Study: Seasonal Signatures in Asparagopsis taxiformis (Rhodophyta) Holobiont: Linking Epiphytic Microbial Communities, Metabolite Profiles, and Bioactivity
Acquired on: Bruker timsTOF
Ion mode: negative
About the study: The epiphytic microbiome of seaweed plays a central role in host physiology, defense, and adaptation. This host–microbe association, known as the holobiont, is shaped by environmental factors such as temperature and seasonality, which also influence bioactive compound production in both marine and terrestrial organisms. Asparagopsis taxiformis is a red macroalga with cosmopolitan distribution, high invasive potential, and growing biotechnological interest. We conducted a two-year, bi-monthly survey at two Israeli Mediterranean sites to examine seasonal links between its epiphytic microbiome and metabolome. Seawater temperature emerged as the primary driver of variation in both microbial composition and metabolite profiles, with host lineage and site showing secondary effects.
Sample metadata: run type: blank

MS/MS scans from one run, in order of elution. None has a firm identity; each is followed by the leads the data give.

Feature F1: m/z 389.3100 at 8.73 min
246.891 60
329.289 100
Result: Best ion formula, uncertain: C22H45O3S-. This ion alone may not settle the call.

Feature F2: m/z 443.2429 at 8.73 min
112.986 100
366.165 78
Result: The ion is C26H35O6-. This scan alone may not settle the call. Much of the strong signal is not assigned to this ion.

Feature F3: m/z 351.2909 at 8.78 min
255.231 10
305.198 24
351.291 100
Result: The ion is C22H39O3-. This scan alone may not settle the call.

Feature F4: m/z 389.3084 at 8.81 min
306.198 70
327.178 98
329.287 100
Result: The ion is C25H41O3-. This scan alone may not settle the call. Much of the strong signal is not assigned to this ion.

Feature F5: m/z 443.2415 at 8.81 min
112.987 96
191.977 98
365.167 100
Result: Best ion formula, uncertain: C20H40ClO8-. This ion alone may not settle the call.

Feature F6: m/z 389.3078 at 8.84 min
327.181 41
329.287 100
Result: The ion is C25H41O3-. This scan alone may not settle the call.

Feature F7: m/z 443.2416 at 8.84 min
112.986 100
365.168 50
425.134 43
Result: Best ion formula, uncertain: C20H40ClO8-. This ion alone may not settle the call. Much of the strong signal is not assigned to this ion.

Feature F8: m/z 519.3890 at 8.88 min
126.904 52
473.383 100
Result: Best ion formula, uncertain: C28H55O8-. This scan alone may not settle the call.
